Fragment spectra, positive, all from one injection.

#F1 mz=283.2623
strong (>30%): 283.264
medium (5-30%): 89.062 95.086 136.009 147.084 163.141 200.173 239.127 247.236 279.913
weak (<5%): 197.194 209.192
Composition C18H35O2+; not identified further. A better scan would help confirm this. RT = 7.7 min

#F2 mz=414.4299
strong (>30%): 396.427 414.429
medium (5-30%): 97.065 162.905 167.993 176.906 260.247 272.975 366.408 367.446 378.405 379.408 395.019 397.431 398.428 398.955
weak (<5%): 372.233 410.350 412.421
Ion formula probably C26H56NO2+. A better scan would help confirm this. RT = 8.3 min

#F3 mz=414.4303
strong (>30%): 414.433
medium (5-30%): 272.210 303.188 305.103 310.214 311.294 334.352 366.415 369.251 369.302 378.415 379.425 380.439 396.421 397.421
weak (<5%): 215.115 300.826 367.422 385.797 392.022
Ion formula probably C26H56NO2+. A better scan would help confirm this. RT = 8.3 min

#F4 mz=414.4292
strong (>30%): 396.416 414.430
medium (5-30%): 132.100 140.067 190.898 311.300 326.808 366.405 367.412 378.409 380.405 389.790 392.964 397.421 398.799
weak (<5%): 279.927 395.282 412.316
Ion formula probably C26H56NO2+. A better scan would help confirm this. RT = 8.3 min

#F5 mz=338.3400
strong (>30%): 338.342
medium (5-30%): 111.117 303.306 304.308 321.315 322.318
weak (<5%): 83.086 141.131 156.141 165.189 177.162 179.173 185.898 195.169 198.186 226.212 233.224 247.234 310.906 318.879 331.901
Composition C22H44NO+; not identified further. A better scan would help confirm this. RT = 8.4 min

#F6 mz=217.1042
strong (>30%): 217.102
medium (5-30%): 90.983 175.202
Reads as inorganic or metal-containing ion. A better scan would help confirm this. Confidence 0.75. RT = 8.5 min

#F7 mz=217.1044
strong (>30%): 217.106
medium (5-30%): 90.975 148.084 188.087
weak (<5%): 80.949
Reads as inorganic or metal-containing ion. A better scan would help confirm this. Confidence 0.78. RT = 8.5 min

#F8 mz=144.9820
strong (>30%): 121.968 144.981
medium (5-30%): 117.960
Reads as inorganic or metal-containing ion. Confidence 0.80. RT = 8.6 min

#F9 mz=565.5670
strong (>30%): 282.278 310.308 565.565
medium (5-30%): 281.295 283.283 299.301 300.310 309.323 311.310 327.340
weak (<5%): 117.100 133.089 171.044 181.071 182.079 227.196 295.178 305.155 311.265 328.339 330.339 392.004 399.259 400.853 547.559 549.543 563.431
[M+H]+ of C36H72N2O2; probably N-[2-(hexadecanoylamino)ethyl]octadecanamide, CCCCCCCCCCCCCCCCCC(=O)NCCNC(=O)CCCCCCCCCCCCCCC or a near isomer. Confidence 0.71. RT = 8.7 min.
Structure candidates for C36H72N2O2 [M+H]+, most likely first: N-[2-(hexadecanoylamino)ethyl]octadecanamide, CCCCCCCCCCCCCCCCCC(=O)NCCNC(=O)CCCCCCCCCCCCCCC, p=71%; none of these, p=29%
Annotated peaks: 565.565 = C36H73N2O2+ precursor; 547.559 = C36H71N2O+ (H2O lost); 327.340 = C20H43N2O+; 310.308 = C20H40NO+; 309.323 = C20H41N2+; 282.278 = C18H36NO+; 281.295 = C18H37N2+

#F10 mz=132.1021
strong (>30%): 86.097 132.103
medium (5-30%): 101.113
C6H14NO2+; most likely C6H13NO2 as [M+H]+. No structure assigned. Class: Carboxylic acids and derivatives. A better scan would help confirm this. Confidence 0.92. RT = 8.7 min.
Structure candidates for C6H13NO2 [M+H]+, most likely first: 2-(propylamino)propanoic acid, CCCNC(C)C(=O)O, p=9%; Leucine, CC(C)CC(N)C(=O)O, p=8%; none of these, p=83%
Annotated peaks: 132.103 = C6H14NO2+ precursor; 86.097 = C5H12N+ (CH2O2 lost)

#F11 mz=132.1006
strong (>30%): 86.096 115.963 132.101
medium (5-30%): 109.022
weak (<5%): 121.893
Composition C6H14NO2+; not identified further. A better scan would help confirm this. RT = 8.8 min

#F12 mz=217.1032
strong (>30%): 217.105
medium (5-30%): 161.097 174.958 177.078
Reads as inorganic or metal-containing ion. A better scan would help confirm this. Confidence 0.65. RT = 8.8 min

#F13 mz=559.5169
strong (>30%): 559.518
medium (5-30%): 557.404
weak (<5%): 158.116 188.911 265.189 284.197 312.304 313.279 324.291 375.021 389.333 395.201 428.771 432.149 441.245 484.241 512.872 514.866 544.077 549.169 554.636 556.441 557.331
Ion formula probably C34H68N2NaO2+. This ion alone may not settle the call. RT = 8.9 min

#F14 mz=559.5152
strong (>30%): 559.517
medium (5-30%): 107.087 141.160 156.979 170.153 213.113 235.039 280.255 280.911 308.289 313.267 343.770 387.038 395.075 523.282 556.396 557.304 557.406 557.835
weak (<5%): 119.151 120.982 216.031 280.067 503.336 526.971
Composition C34H68N2NaO2+; not identified further. This ion alone may not settle the call. RT = 9.0 min

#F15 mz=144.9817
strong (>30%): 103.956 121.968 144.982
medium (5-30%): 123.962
Reads as inorganic or metal-containing ion. Confidence 0.80. RT = 9.2 min

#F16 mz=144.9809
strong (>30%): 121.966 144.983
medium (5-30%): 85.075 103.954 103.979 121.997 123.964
Ion formula probably C2H7ClO3P+. A better scan would help confirm this. Some main peaks are unassigned, so the spectrum may be mixed. RT = 9.3 min

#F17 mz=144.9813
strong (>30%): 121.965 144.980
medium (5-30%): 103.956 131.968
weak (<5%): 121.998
Ion formula probably C2H7ClO3P+. A better scan would help confirm this. Some main peaks are unassigned, so the spectrum may be mixed. RT = 9.3 min

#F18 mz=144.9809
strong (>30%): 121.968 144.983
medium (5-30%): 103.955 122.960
Ion formula probably C2H7ClO3P+. A better scan would help confirm this. Some main peaks are unassigned, so the spectrum may be mixed. RT = 9.3 min

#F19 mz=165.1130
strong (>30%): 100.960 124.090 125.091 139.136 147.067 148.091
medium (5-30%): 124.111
Ion formula probably C8H13N4+. A better scan would help confirm this. Some main peaks are unassigned, so the spectrum may be mixed. RT = 9.6 min

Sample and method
Sample origin: Homo sapiens
MS platform: maXis
Preparation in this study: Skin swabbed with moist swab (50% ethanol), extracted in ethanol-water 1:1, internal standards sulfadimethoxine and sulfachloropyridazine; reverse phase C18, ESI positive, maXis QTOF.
Material: facial skin swab
Extract: ethanol-water 1:1
Method: C18 reverse phase, ESI positive, maXis
Clinical group: healthy
Dataset: Shiseido skin samples
MassIVE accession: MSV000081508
